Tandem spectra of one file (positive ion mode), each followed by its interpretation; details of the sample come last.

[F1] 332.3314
332.3310 = 100 = precursor; 240.2683 = 24 = C16H34N+ loss of C7H8; 91.0543 = 16 = C7H7+; 119.0855 = 9 = C9H11+; 290.2476 = 3; 212.2371 = 2 = C14H30N+; 248.2004 = 2; 289.1138 = 1
Tentatively Benzyl-dimethyl-tetradecylammonium, CCCCCCCCCCCCCC[N+](C)(C)Cc1ccccc1 or a related isomer (C23H42N, [M]+). Retention 18.9 min.
Candidates for C23H42N [M]+, with the chance of each: 54% Benzyl-dimethyl-tetradecylammonium, CCCCCCCCCCCCCC[N+](C)(C)Cc1ccccc1; 46% none of these

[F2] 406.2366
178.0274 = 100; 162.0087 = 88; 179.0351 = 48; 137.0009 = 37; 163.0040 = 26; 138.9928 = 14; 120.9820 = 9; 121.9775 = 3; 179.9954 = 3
Formula candidates: C18H36N3O5S+ 0.18. Retention 18.9 min.

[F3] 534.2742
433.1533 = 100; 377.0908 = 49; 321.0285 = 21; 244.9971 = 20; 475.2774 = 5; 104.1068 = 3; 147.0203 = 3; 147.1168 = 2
Formula candidates: C25H44NO9S+ 0.15. Retention 19.1 min.

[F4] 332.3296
332.3311 = 100 = precursor; 119.0856 = 67 = C9H11+; 212.2370 = 14 = C14H30N+; 240.2684 = 5 = C16H34N+ loss of C7H8; 91.0543 = 4 = C7H7+; 290.2477 = 3; 214.2534 = 2
Tentatively dodecyl-[(4-ethylphenyl)methyl]-dimethylazanium, CCCCCCCCCCCC[N+](C)(C)Cc1ccc(CC)cc1 or a related isomer (C23H42N, [M]+). This scan alone may not settle the call. Retention 16.7 min.
Candidates for C23H42N [M]+, with the chance of each: 59% dodecyl-[(4-ethylphenyl)methyl]-dimethylazanium, CCCCCCCCCCCC[N+](C)(C)Cc1ccc(CC)cc1; 41% none of these

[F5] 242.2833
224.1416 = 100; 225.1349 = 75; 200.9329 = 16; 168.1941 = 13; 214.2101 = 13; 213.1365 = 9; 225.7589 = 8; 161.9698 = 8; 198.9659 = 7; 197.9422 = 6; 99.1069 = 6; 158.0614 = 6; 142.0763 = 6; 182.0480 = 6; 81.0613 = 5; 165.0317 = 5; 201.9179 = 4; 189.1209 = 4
Composition C16H36N+; not identified further. This scan alone may not settle the call. Retention 16.5 min.

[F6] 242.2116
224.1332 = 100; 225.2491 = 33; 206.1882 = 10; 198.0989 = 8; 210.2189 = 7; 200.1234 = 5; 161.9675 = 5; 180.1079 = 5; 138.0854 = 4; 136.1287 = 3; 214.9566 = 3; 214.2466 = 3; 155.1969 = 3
Best ion formula, uncertain: C14H28NO2+. Retention 18.9 min.

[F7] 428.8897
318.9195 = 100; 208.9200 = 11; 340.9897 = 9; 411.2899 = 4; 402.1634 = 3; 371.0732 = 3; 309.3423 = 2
Composition C9H16Cl6O4P+; not identified further. This scan alone may not settle the call. Retention 17.6 min.

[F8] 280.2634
280.2632 = 100 = precursor; 263.2368 = 85 = C18H31O+ loss of NH3; 245.2262 = 59 = C18H29+ loss of H2O + NH3; 109.1013 = 16 = C8H13+; 95.0856 = 14 = C7H11+; 123.1168 = 12 = C9H15+; 149.1324 = 10 = C11H17+; 165.1635 = 9 = C12H21+; 128.1069 = 9 = C7H14NO+; 163.1482 = 9 = C12H19+; 114.0914 = 8 = C6H12NO+; 151.1481 = 8 = C11H19+; 121.1012 = 8 = C9H13+; 175.1479 = 7; 133.1011 = 7 = C10H13+; 179.1791 = 7 = C13H23+; 161.1324 = 7; 147.1166 = 7 = C11H15+
Likely the lipid FA 18:2 amide (C18H33NO, [M+H]+). Retention 19.7 min.

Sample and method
Organism or sample type: Homo sapiens
Mass spectrometer: LTQ Orbitrap Velos
Extract: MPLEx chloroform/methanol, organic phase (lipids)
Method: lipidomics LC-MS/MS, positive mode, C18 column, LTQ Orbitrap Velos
Strain: Calu-3
Material: cultured lung cells, lipid extract
Time: 48 h
Treatment: pandemic H1N1 influenza virus (Cal04)
Data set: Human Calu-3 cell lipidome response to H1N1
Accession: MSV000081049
